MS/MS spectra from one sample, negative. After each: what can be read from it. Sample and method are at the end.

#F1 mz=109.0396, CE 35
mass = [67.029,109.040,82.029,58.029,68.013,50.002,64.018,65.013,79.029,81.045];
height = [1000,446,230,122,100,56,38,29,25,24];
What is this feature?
Precursor loses HCN to 82.029, C2H2O to 67.029. Elutes at 26 s.

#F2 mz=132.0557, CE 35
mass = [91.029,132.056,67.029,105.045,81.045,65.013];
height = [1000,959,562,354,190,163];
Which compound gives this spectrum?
Precursor loses HCN to 105.045. Candidate ion formulas, none certain: C7H6N3- (100% of fragment height). Top candidate: [M-H]- of C7H7N3. Assuming C7H6N3-: assigned ions: 105.045 C6H5N2-, 91.029 C5H3N2-, 67.029 C3H3N2-, 65.013 C3HN2-. Elutes at 29 s.

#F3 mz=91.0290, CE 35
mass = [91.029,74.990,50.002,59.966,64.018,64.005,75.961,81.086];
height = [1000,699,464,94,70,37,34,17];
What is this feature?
Unassigned. The spectrum may be mixed. Elutes at 29 s.

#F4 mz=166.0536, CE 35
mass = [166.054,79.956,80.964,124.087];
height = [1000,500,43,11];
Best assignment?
Tentative composition C5H12NO3S-. Confidence 0.51. Elutes at 30 s.
Possible structures for C5H13NO3S [M-H]- (probability): 5-aminopentane-1-sulfonic acid, NCCCCCS(=O)(=O)O: 0.26 | other: 0.74
Peaks: m/z 80.964 HO3S- | m/z 166.054 C5H12NO3S- precursor

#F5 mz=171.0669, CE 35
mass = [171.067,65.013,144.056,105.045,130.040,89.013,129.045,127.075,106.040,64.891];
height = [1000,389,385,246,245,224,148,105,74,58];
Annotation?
Tentative composition C9H7N4-. The call may need more than this one scan. Confidence 0.83. Elutes at 31 s.
Possible structures for C9H8N4 [M-H]- (probability): 2-(2-phenylhydrazinyl)propanedinitrile, N#CC(C#N)NNc1ccccc1: 0.14 | CC(CC(C#N)C#N)C(C#N)C#N (in silico): 0.05 | 2-ethylpropane-1,1,3,3-tetracarbonitrile, CCC(C(C#N)C#N)C(C#N)C#N: 0.04 | other: 0.77
Peaks: m/z 65.013 C3HN2- | m/z 105.045 C6H5N2- | m/z 106.040 C5H4N3- | m/z 129.045 C8H5N2- | m/z 130.040 C7H4N3- | m/z 144.056 C8H6N3- | m/z 171.067 C9H7N4- precursor

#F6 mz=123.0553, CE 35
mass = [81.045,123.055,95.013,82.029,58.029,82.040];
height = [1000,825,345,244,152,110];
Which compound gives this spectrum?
Precursor loses C2H2O to 81.045. Elutes at 38 s.

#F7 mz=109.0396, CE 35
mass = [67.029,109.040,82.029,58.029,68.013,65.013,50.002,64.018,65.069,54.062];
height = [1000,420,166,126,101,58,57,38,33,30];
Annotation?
Precursor loses HCN to 82.029, C2H2O to 67.029. Elutes at 69 s.

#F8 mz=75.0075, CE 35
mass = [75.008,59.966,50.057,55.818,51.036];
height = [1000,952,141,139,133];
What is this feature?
Reads as inorganic or metal-containing ion. Confidence 0.80. Elutes at 69 s.

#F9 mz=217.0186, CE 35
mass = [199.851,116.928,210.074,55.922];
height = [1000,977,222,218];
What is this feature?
Reads as inorganic or metal-containing ion. Confidence 0.65. Elutes at 69 s.

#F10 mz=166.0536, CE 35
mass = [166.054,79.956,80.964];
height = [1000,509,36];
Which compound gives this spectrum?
Candidate ion formulas, none certain: C5H12NO3S- (72% of fragment height). Top candidate: [M-H]- of C5H13NO3S. Elutes at 71 s.

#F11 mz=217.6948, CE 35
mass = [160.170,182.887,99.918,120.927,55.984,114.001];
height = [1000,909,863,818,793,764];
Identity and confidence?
Reads as inorganic or metal-containing ion. Confidence 0.65. Elutes at 76 s.

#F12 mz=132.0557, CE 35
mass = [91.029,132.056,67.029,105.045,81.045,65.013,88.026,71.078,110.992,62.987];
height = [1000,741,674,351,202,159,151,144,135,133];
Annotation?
Precursor loses HCN to 105.045. Candidate ion formulas, none certain: C7H6N3- (69% of fragment height). Top candidate: [M-H]- of C7H7N3. Assuming C7H6N3-: main product ions: 105.045 C6H5N2-, 91.029 C5H3N2-, 67.029 C3H3N2-, 65.013 C3HN2-. Elutes at 78 s.

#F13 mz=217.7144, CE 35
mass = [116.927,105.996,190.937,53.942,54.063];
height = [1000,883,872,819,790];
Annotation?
Reads as inorganic or metal-containing ion. Confidence 0.65. Elutes at 87 s.

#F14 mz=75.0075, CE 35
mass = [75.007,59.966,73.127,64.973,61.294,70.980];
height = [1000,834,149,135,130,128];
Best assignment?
Reads as inorganic or metal-containing ion. Confidence 0.80. Elutes at 89 s.

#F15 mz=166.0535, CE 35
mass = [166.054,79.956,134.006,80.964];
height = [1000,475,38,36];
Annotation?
Candidate ion formulas, none certain: C5H12NO3S- (50% of fragment height). Top candidate: [M-H]- of C5H13NO3S. Elutes at 113 s.

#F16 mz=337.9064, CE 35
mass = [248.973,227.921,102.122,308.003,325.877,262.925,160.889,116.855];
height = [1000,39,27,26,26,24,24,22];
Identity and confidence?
Reads as inorganic or metal-containing ion. Confidence 0.65. Elutes at 129 s.

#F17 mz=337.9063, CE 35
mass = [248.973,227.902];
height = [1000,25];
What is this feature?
Reads as inorganic or metal-containing ion. Confidence 0.65. Elutes at 179 s.

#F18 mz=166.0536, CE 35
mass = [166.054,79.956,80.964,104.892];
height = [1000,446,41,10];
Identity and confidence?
C5H12NO3S-; most likely C5H13NO3S as [M-H]-. No structure assigned. Confidence 0.73. Elutes at 212 s.
Possible structures for C5H13NO3S [M-H]- (probability): 5-aminopentane-1-sulfonic acid, NCCCCCS(=O)(=O)O: 0.14 | 2-(propylamino)ethanesulfonic acid, CCCNCCS(=O)(=O)O: 0.05 | other: 0.81
Peaks: m/z 80.964 HO3S- | m/z 166.054 C5H12NO3S- precursor

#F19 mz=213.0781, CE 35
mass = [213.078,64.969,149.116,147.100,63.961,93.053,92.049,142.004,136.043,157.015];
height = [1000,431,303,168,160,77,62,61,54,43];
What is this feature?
Precursor loses C4H8 to 157.015. Elutes at 217 s.

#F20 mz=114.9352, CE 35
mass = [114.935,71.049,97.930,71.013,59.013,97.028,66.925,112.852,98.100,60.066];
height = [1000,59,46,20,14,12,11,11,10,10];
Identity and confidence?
No confident match or formula. The spectrum may be mixed. Elutes at 224 s.

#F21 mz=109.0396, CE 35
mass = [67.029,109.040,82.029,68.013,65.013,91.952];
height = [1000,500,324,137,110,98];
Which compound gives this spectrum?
Precursor loses HCN to 82.029, C2H2O to 67.029. Elutes at 249 s.

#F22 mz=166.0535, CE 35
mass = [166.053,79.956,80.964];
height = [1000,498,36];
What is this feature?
Candidate ion formulas, none certain: C5H12NO3S- (67% of fragment height). Top candidate: [M-H]- of C5H13NO3S. Elutes at 254 s.

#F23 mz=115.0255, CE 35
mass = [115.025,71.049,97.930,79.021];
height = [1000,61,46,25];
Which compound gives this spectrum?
Tentative composition C2H3N4O2-. The spectrum may be mixed. Elutes at 266 s.

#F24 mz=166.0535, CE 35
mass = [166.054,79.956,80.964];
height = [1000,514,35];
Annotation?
C5H12NO3S-; most likely C5H13NO3S as [M-H]-. No structure assigned. Confidence 0.74. Elutes at 295 s.
Possible structures for C5H13NO3S [M-H]- (probability): 5-aminopentane-1-sulfonic acid, NCCCCCS(=O)(=O)O: 0.18 | 2-(propylamino)ethanesulfonic acid, CCCNCCS(=O)(=O)O: 0.05 | other: 0.77
Peaks: m/z 80.964 HO3S- | m/z 166.054 C5H12NO3S- precursor

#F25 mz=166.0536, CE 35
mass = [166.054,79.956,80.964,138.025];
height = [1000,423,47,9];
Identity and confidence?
Tentative composition C5H12NO3S-. Confidence 0.67. Elutes at 336 s.
Possible structures for C5H13NO3S [M-H]- (probability): 5-aminopentane-1-sulfonic acid, NCCCCCS(=O)(=O)O: 0.14 | other: 0.86
Peaks: m/z 80.964 HO3S- | m/z 166.054 C5H12NO3S- precursor

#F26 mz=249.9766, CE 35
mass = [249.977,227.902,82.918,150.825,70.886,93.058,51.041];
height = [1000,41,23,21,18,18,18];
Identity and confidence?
Reads as inorganic or metal-containing ion. Confidence 0.65. Elutes at 352 s.

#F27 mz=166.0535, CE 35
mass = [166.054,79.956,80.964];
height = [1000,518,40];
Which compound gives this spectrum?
C5H12NO3S-; most likely C5H13NO3S as [M-H]-. No structure assigned. Confidence 0.83. Elutes at 356 s.
Possible structures for C5H13NO3S [M-H]- (probability): 5-aminopentane-1-sulfonic acid, NCCCCCS(=O)(=O)O: 0.20 | 2-(propylamino)ethanesulfonic acid, CCCNCCS(=O)(=O)O: 0.05 | other: 0.75
Peaks: m/z 80.964 HO3S- | m/z 166.054 C5H12NO3S- precursor

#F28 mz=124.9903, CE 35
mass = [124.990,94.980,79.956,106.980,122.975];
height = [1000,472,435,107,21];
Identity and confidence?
Reads as inorganic or metal-containing ion. Confidence 0.80. Elutes at 382 s.

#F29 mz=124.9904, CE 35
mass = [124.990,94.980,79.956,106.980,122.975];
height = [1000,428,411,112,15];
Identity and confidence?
Reads as inorganic or metal-containing ion. Confidence 0.80. Elutes at 402 s.

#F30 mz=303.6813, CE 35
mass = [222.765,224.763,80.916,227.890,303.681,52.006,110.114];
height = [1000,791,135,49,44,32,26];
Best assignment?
Reads as inorganic or metal-containing ion. Confidence 0.80. Elutes at 430 s.

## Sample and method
MS platform: Thermo Scientific Q Exactive
Run type: pooled QC
This injection: material: Suspended Marine Particulate Matter; Pooled; dilution factor: 1
Dataset: Glycine betaine uptake and metabolism in marine microbial communities
Repository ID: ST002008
